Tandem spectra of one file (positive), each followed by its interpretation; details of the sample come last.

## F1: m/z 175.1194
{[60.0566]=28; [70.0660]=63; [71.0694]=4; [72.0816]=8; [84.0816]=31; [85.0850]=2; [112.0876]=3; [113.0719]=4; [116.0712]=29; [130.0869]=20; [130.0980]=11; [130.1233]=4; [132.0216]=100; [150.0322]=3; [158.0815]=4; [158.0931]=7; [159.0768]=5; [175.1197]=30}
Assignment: Likely Arginine, NC(N)=NCCCC(N)C(=O)O (C6H14N4O2, [M+H]+). Likely class: Carboxylic acids and derivatives. Confidence 0.90. RT 0.7 min.
Candidates for C6H14N4O2 [M+H]+, with the chance of each: Arginine, NC(N)=NCCCC(N)C(=O)O, p=0.90 | not listed, p=0.10
Annotated peaks: 175.1197 C6H15N4O2+ precursor | 158.0931 C6H12N3O2+ (NH3 lost) | 130.0980 C5H12N3O+ (CH3NO lost) | 116.0712 C5H10NO2+ from *CCCC(N)C(=O)O | 113.0719 C5H9N2O+ (CH6N2O lost) | 84.0816 C5H10N+ (CH5N3O2 lost) | 72.0816 C4H10N+ (C2H5N3O2 lost) | 70.0660 C4H8N+ (C2H7N3O2 lost)

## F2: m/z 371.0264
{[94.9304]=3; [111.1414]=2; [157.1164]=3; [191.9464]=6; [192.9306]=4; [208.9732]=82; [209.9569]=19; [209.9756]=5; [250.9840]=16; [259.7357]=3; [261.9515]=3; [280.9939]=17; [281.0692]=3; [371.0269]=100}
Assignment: Likely inorganic or metal-containing ion. Confidence 0.80. RT 0.7 min.

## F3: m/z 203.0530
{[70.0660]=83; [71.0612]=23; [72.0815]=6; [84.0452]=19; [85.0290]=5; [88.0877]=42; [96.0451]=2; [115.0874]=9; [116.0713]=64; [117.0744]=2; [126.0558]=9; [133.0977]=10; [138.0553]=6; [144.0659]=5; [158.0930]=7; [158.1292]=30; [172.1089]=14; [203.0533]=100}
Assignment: Low-mass fragments fit 138.0553 C7H8NO2+, 126.0558 C6H8NO2+, 84.0452 C4H6NO+, 71.0612 C3H7N2+. RT 0.7 min.

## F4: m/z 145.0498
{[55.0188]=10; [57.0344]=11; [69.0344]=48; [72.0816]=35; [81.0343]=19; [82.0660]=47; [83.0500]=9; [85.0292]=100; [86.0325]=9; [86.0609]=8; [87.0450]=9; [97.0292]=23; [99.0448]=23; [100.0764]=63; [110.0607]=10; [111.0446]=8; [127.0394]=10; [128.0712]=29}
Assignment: Ion formula C6H9O4+; adduct and structure open. A better scan would help confirm this. Confidence 0.98. RT 0.7 min.
Annotated peaks: 127.0394 C6H7O3+ (H2O lost) | 99.0448 C5H7O2+ (CH2O2 lost) | 97.0292 C5H5O2+ (CH4O2 lost) | 87.0450 C4H7O2+ (C2H2O2 lost) | 85.0292 C4H5O2+ (C2H4O2 lost) | 83.0500 C5H7O+ (CH2O3 lost) | 81.0343 C5H5O+ (CH2O2 + H2O lost) | 69.0344 C4H5O+ (C2H4O3 lost) | 57.0344 C3H5O+ (C3H4O3 lost) | 55.0188 C3H3O+ (C3H6O3 lost)

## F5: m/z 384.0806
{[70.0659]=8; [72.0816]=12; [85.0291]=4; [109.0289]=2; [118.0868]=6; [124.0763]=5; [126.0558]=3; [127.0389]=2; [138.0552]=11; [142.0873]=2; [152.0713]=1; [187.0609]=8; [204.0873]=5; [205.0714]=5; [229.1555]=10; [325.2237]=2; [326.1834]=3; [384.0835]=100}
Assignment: Low-mass fragments fit 152.0713 C8H10NO2+, 142.0873 C7H12NO2+, 126.0558 C6H8NO2+, 124.0763 C7H10NO+, 118.0868 C5H12NO2+, 109.0289 C6H5O2+, 85.0291 C4H5O2+, 72.0816 C4H10N+, 70.0659 C4H8N+. RT 0.7 min.

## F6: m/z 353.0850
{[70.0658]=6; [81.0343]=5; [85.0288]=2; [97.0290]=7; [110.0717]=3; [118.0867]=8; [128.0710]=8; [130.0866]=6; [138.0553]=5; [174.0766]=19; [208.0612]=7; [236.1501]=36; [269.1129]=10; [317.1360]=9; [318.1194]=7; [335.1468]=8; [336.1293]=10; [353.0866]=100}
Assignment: Low-mass fragments fit 138.0553 C7H8NO2+, 130.0866 C6H12NO2+, 128.0710 C6H10NO2+, 118.0867 C5H12NO2+, 110.0717 C5H8N3+, 97.0290 C5H5O2+, 85.0288 C4H5O2+, 81.0343 C5H5O+, 70.0658 C4H8N+. RT 0.7 min.

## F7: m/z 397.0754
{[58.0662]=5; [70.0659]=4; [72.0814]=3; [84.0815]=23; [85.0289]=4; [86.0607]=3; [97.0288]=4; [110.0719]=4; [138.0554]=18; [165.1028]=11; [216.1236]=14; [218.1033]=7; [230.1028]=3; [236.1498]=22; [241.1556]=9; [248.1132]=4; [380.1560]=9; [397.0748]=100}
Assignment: Low-mass fragments fit 165.1028 C9H13N2O+, 138.0554 C7H8NO2+, 110.0719 C5H8N3+, 97.0288 C5H5O2+, 86.0607 C4H8NO+, 85.0289 C4H5O2+, 84.0815 C5H10N+, 72.0814 C4H10N+, 70.0659 C4H8N+. RT 0.7 min.

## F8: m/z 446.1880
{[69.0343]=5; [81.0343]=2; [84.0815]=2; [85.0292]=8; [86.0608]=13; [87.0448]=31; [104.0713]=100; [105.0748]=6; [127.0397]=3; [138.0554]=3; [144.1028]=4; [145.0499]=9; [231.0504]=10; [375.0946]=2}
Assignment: Ranked ion formulas (unconfirmed): C16H32NO13+ (score 0.77, explains 76%). Under C16H32NO13+: fragments: 231.0504 C9H11O7+, 145.0499 C6H9O4+, 87.0448 C4H7O2+, 85.0292 C4H5O2+, 69.0343 C4H5O+. RT 0.7 min.

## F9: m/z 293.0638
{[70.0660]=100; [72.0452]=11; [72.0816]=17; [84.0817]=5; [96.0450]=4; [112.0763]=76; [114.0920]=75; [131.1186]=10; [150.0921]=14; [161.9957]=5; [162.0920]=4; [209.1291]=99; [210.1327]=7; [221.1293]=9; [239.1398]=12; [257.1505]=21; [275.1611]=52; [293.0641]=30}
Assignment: Low-mass fragments fit 114.0920 C6H12NO+, 112.0763 C6H10NO+, 84.0817 C5H10N+, 72.0816 C4H10N+, 72.0452 C3H6NO+, 70.0660 C4H8N+. RT 0.7 min.

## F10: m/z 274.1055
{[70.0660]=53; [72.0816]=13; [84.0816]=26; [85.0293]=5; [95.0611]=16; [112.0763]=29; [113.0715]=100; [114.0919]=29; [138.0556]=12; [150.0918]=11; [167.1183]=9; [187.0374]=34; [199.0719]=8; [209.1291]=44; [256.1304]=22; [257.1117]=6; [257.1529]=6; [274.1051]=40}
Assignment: Best ion formula, uncertain: C10H21KNO5+. Another ion of the same compound would help confirm this. Confidence 0.68. RT 0.7 min.
Annotated peaks: 274.1051 C10H21KNO5+ precursor | 187.0374 C6H12KO4+ (C4H9NO lost) | 150.0918 C9H12NO+ (CH9KO4 lost) | 138.0556 C7H8NO2+ (C3H13KO3 lost) | 114.0919 C6H12NO+ (C4H9KO4 lost) | 112.0763 C6H10NO+ (C4H11KO4 lost) | 85.0293 C4H5O2+ (C6H16KNO3 lost) | 84.0816 C5H10N+ (C5H11KO5 lost) | 72.0816 C4H10N+ | 70.0660 C4H8N+

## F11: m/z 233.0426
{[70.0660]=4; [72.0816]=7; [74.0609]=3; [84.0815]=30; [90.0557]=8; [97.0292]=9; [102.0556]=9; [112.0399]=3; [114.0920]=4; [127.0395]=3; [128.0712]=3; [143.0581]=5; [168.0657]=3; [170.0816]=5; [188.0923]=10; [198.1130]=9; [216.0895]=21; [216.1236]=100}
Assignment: Low-mass fragments fit 102.0556 C4H8NO2+, 97.0292 C5H5O2+, 90.0557 C3H8NO2+, 84.0815 C5H10N+, 72.0816 C4H10N+. RT 0.7 min.

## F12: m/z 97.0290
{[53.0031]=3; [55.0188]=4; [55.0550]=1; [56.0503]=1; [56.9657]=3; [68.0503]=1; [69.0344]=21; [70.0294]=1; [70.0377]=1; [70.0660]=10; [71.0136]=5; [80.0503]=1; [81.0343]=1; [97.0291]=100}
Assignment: Neutral losses: CO to 69.0344, C2H2O to 55.0188. Low-mass fragments fit 71.0136 C3H3O2+. RT 0.7 min.

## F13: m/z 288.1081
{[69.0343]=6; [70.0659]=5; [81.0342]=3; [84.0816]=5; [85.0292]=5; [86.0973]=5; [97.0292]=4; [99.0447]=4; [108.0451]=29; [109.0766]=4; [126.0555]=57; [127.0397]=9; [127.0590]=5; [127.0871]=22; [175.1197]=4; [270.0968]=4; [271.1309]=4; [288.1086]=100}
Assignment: Ion C12H18NO7+, likely [M+H]+ of C12H17NO7; structure open. Confidence 0.76. RT 0.7 min.
Annotated peaks: 288.1086 C12H18NO7+ precursor | 127.0397 C6H7O3+ (C6H11NO4 lost) | 126.0555 C6H8NO2+ (C6H10O5 lost) | 108.0451 C6H6NO+ (C6H12O6 lost) | 99.0447 C5H7O2+ (C7H11NO5 lost) | 97.0292 C5H5O2+ (C7H13NO5 lost) | 86.0973 C5H12N+ | 85.0292 C4H5O2+ | 84.0816 C5H10N+ | 81.0342 C5H5O+ | 70.0659 C4H8N+ | 69.0343 C4H5O+

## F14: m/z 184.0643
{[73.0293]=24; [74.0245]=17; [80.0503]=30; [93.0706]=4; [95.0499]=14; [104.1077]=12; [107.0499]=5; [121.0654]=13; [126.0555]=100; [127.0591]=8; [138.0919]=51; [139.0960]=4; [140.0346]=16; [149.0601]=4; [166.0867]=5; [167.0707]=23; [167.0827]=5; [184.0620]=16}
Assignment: Neutral losses: SO3 to 104.1077. Low-mass fragments fit 121.0654 C8H9O+, 104.1077 C5H14NO+, 80.0503 C5H6N+. RT 0.7 min.

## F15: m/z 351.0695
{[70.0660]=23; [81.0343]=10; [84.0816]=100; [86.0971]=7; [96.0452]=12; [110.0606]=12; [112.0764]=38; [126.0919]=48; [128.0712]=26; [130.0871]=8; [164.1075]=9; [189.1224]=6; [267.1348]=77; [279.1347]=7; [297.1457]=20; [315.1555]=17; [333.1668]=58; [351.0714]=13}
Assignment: Low-mass fragments fit 130.0871 C6H12NO2+, 128.0712 C6H10NO2+, 126.0919 C7H12NO+, 112.0764 C6H10NO+, 110.0606 C6H8NO+, 96.0452 C5H6NO+, 86.0971 C5H12N+, 84.0816 C5H10N+, 81.0343 C5H5O+. RT 0.7 min.

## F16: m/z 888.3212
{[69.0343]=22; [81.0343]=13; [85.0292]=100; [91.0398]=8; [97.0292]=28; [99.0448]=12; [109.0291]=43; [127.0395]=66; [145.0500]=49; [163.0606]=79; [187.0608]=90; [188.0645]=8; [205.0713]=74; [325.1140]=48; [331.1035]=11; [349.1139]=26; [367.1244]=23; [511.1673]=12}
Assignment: Ion C32H58NO27+, likely [M+NH4]+ of C32H54O27; structure open. Confidence 0.86. RT 0.7 min.
Annotated peaks: 511.1673 C20H31O15+ | 349.1139 C14H21O10+ | 331.1035 C14H19O9+ | 325.1140 C12H21O10+ | 205.0713 C8H13O6+ | 187.0608 C8H11O5+ | 163.0606 C6H11O5+ | 145.0500 C6H9O4+ | 127.0395 C6H7O3+ | 109.0291 C6H5O2+ | 99.0448 C5H7O2+ | 97.0292 C5H5O2+ | 91.0398 C3H7O3+ | 85.0292 C4H5O2+ | 81.0343 C5H5O+ | 69.0343 C4H5O+

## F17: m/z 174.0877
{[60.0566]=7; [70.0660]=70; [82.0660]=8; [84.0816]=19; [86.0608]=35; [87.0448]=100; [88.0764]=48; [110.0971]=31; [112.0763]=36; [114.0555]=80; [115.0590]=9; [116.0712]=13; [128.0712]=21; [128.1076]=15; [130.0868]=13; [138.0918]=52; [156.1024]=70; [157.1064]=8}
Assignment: Ion C6H12N3O3+, likely [M+H]+ of C6H11N3O3; structure open. Confidence 0.71. RT 0.8 min.
Candidates for C6H11N3O3 [M+H]+, with the chance of each: 2-oxoarginine, N=C(N)NCCCC(=O)C(=O)O, p=0.26 | not listed, p=0.74
Annotated peaks: 116.0712 C5H10NO2+ (CH2N2O lost) | 114.0555 C5H8NO2+ (CH4N2O lost) | 88.0764 C4H10NO+ (C2H2N2O2 lost) | 87.0448 C4H7O2+ (C2H5N3O lost) | 86.0608 C4H8NO+ (C2H4N2O2 lost) | 84.0816 C5H10N+ (CH2N2O3 lost) | 82.0660 C5H8N+ (CH4N2O3 lost) | 70.0660 C4H8N+ (C2H4N2O3 lost)

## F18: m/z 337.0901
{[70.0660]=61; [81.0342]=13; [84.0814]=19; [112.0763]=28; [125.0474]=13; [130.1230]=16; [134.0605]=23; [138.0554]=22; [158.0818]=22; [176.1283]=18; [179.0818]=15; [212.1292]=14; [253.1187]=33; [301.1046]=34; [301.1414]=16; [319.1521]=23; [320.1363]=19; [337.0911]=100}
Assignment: Low-mass fragments fit 158.0818 C7H12NO3+, 138.0554 C7H8NO2+, 134.0605 C8H8NO+, 130.1230 C7H16NO+, 112.0763 C6H10NO+, 84.0814 C5H10N+, 81.0342 C5H5O+, 70.0660 C4H8N+. RT 0.8 min.

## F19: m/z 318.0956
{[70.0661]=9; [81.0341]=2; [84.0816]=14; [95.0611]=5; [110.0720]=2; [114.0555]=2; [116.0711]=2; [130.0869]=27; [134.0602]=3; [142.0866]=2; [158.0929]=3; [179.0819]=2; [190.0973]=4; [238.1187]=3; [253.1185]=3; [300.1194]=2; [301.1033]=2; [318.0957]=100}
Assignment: Ion C11H21KNO7+, likely [M+K]+ of C11H21NO7; structure open. Likely class: Carboxylic acids and derivatives. Another ion of the same compound would help confirm this. Confidence 0.89. RT 0.8 min.
Annotated peaks: 318.0957 C11H21KNO7+ precursor | 142.0866 C7H12NO2+ (C4H9KO5 lost) | 134.0602 C8H8NO+ (C3H13KO6 lost) | 130.0869 C6H12NO2+ (C5H9KO5 lost) | 116.0711 C5H10NO2+ | 114.0555 C5H8NO2+ | 84.0816 C5H10N+ | 81.0341 C5H5O+ | 70.0661 C4H8N+

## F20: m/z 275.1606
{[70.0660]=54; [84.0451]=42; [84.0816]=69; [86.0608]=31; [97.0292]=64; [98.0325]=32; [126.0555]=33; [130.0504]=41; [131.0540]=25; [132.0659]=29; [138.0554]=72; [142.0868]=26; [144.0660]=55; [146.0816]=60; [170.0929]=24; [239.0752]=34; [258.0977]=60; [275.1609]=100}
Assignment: Best ion formula, uncertain: C12H23N2O5+. Another ion of the same compound would help confirm this. Confidence 0.88. RT 0.8 min.
Annotated peaks: 275.1609 C12H23N2O5+ precursor | 146.0816 C6H12NO3+ (C6H11NO2 lost) | 144.0660 C6H10NO3+ (C6H13NO2 lost) | 142.0868 C7H12NO2+ (C5H11NO3 lost) | 138.0554 C7H8NO2+ (C5H15NO3 lost) | 132.0659 C5H10NO3+ (C7H13NO2 lost) | 130.0504 C5H8NO3+ (C7H15NO2 lost) | 126.0555 C6H8NO2+ (C6H15NO3 lost) | 97.0292 C5H5O2+ (C7H18N2O3 lost) | 86.0608 C4H8NO+ (C8H15NO4 lost) | 84.0816 C5H10N+ (C7H13NO5 lost) | 84.0451 C4H6NO+ (C8H17NO4 lost) | 70.0660 C4H8N+

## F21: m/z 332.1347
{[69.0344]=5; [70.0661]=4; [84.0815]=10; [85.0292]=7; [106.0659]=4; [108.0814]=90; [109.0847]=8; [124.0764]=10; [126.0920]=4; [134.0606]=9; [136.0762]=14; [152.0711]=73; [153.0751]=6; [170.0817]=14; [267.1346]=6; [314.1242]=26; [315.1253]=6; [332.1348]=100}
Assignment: Tentatively Pyridoxine + O-Hex, Cc1ncc(COC2OC(CO)C(O)C(O)C2O)c(CO)c1O or a related isomer (C14H21NO8, [M+H]+). Likely class: Pyridines and derivatives. Confidence 0.67. RT 0.8 min.
Candidates for C14H21NO8 [M+H]+, with the chance of each: Pyridoxine + O-Hex, Cc1ncc(COC2OC(CO)C(O)C(O)C2O)c(CO)c1O, p=0.24 | Cc1ncc(COCC2OC(O)C(O)C(O)C2O)c(CO)c1O, p=0.06 | Cc1ncc(COC2(CO)OC(CO)C(O)C2O)c(CO)c1O, p=0.04 | not listed, p=0.66
Annotated peaks: 332.1348 C14H22NO8+ precursor | 170.0817 C8H12NO3+ (C6H10O5 lost) | 152.0711 C8H10NO2+ (C6H12O6 lost) | 136.0762 C8H10NO+ (C6H12O7 lost) | 134.0606 C8H8NO+ (C6H14O7 lost) | 126.0920 C7H12NO+ | 124.0764 C7H10NO+ | 108.0814 C7H10N+ | 106.0659 C7H8N+ | 85.0292 C4H5O2+ | 84.0815 C5H10N+ | 70.0661 C4H8N+ | 69.0344 C4H5O+

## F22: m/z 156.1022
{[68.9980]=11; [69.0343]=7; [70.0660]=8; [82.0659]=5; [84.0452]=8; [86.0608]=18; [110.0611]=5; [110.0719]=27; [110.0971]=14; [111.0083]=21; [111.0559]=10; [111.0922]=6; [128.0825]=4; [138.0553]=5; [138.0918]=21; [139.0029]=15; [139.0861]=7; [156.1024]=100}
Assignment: Ion C8H14NO2+, likely [M+H]+ of C8H13NO2; structure open. Confidence 0.81. RT 0.8 min.
Annotated peaks: 156.1024 C8H14NO2+ precursor | 138.0918 C8H12NO+ (H2O lost) | 110.0971 C7H12N+ (CH2O2 lost) | 110.0611 C6H8NO+ (C2H6O lost) | 86.0608 C4H8NO+ (C4H6O lost) | 84.0452 C4H6NO+ (C4H8O lost) | 82.0659 C5H8N+ (C3H6O2 lost) | 70.0660 C4H8N+ (C4H6O2 lost) | 69.0343 C4H5O+ (C4H9NO lost) | 68.9980 C3HO2+ (C5H13N lost)

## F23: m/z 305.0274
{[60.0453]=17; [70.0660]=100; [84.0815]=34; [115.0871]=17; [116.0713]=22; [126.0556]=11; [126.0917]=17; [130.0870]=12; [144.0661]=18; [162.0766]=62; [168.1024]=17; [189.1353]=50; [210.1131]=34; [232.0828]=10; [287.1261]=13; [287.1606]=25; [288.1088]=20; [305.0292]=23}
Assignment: Low-mass fragments fit 144.0661 C6H10NO3+, 126.0556 C6H8NO2+, 84.0815 C5H10N+, 70.0660 C4H8N+. RT 0.8 min.

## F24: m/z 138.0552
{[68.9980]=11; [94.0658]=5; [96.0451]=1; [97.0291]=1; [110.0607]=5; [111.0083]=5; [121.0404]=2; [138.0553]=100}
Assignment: Best ion formula, uncertain: C7H8NO2+. Confidence 0.84. RT 0.8 min.
Annotated peaks: 138.0553 C7H8NO2+ precursor | 110.0607 C6H8NO+ (CO lost) | 97.0291 C5H5O2+ (C2H3N lost) | 96.0451 C5H6NO+ (C2H2O lost) | 94.0658 C6H8N+ (CO2 lost) | 68.9980 C3HO2+ (C4H7N lost)

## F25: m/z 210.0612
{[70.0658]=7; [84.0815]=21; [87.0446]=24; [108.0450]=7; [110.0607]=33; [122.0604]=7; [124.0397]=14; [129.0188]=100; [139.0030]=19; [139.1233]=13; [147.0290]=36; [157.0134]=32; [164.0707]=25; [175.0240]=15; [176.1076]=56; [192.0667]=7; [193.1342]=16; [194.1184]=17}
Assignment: Ion formula C6H12NO7+; adduct and structure open. A better scan would help confirm this. Confidence 0.97. RT 0.8 min.
Annotated peaks: 175.0240 C6H7O6+ (H2O + NH3 lost) | 157.0134 C6H5O5+ (2 H2O + NH3 lost) | 147.0290 C5H7O5+ (CH5NO2 lost) | 129.0188 C5H5O4+ (CH7NO3 lost) | 87.0446 C4H7O2+ (C2H5NO5 lost)

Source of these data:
Species: Cyrtopodium glutiniferum
Mass spectrometer: Q Exactive Plus
Preparation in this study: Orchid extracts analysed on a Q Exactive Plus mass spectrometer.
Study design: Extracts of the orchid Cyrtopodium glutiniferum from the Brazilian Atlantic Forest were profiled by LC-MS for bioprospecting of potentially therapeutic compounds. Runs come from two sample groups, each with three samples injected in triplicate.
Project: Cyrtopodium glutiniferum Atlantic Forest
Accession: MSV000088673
